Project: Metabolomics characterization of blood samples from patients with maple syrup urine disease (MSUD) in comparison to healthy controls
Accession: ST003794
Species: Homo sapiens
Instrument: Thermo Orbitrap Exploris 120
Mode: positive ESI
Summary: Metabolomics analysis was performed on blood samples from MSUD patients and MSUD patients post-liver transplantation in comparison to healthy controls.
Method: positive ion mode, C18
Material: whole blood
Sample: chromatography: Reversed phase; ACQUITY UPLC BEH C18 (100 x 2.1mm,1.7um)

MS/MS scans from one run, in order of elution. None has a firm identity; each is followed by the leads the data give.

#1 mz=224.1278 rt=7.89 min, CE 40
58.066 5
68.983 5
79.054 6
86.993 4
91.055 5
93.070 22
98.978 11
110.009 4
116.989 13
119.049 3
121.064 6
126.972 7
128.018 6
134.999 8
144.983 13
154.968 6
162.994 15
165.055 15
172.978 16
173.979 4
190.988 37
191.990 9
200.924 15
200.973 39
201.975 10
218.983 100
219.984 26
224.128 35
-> Ion formula probably C12H18NO3+. Some main peaks are unassigned, so the spectrum may be mixed. The spectrum may be mixed.

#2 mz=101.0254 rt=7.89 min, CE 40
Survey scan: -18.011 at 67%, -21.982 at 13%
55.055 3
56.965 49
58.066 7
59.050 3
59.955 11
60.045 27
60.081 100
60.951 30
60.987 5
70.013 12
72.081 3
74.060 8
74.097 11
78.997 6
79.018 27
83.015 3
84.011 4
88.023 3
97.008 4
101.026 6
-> No formula scored well. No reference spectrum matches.

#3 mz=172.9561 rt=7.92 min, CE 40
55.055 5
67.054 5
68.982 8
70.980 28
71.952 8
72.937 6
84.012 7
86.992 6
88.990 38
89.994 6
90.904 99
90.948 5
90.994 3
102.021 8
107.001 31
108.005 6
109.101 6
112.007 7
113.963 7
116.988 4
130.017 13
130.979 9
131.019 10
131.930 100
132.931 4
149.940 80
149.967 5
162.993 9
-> No formula scored well. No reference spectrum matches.

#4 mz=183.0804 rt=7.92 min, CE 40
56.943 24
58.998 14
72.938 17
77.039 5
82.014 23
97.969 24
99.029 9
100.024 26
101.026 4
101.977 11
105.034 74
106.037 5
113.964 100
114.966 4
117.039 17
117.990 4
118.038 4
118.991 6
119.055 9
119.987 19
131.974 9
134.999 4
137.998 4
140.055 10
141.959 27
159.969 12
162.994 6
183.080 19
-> Ion formula probably C13H11O+. Some main peaks are unassigned, so the spectrum may be mixed. The spectrum may be mixed.

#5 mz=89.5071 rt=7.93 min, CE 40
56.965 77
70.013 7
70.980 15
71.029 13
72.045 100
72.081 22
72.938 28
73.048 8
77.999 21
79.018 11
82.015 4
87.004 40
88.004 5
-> No formula scored well. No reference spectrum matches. The spectrum may be mixed.

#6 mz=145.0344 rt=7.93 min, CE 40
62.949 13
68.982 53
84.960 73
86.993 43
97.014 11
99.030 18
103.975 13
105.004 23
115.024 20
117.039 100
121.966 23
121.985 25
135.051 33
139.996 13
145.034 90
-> Probably not a sample metabolite as such: magnesium adduct ion, MgC4H9O4+. Estimated probability 0.53. The spectrum may be mixed.

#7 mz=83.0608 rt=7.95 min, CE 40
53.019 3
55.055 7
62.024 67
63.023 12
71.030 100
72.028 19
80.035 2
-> Low-mass fragments fit 55.055 C4H7+. No formula scored well. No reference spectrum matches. The spectrum may be mixed.

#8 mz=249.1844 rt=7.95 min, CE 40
68.983 6
82.014 6
84.960 12
86.993 7
110.009 7
117.070 6 C9H9+
118.077 18 C9H10+•
128.020 16
130.017 5
133.065 15 C9H9O+
147.051 5
150.067 11 C9H10O2+•
160.123 9
161.096 100 C11H13O+ loss of C5H12O
162.100 7
176.119 12 C12H16O+•
202.921 23
203.920 4
208.955 5
220.931 5
224.934 6
225.938 29
226.938 4
249.182 12
-> Ion formula probably C16H25O2+. Estimated probability 0.74.

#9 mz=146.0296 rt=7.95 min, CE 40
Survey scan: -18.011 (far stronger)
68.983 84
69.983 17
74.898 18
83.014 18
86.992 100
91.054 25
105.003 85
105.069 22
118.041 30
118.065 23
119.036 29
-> Probably not a sample metabolite as such: magnesium adduct ion, MgC3H8NO4+. Estimated probability 0.61.

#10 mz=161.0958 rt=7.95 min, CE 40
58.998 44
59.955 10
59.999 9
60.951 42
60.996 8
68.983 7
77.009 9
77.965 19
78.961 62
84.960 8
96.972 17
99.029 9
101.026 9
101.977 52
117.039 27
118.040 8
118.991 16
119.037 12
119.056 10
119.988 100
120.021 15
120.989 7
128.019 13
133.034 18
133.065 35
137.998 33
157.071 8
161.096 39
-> Ion formula probably C11H13O+. Some main peaks are unassigned, so the spectrum may be mixed. The spectrum may be mixed.

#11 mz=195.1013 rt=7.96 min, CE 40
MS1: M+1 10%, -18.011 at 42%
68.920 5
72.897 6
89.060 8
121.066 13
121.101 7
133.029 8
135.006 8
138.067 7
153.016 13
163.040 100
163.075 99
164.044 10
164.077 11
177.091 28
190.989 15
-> Likely formula C11H14O3 ([M+H]+, ion C11H15O3+).

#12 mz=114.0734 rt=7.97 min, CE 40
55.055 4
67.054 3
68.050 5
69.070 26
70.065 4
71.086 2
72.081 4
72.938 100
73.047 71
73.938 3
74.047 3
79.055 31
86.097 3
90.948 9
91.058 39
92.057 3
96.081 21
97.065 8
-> No formula scored well. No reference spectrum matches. The spectrum may be mixed.

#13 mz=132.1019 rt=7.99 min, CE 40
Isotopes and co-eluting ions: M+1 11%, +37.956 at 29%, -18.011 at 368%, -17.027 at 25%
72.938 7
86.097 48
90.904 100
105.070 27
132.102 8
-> Likely formula C6H13NO2 ([M+H]+, ion C6H14NO2+). Some main peaks are unassigned, so the spectrum may be mixed.

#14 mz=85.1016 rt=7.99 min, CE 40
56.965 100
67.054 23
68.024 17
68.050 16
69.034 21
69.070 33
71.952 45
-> Ion formula probably C6H13+. The spectrum may be mixed.
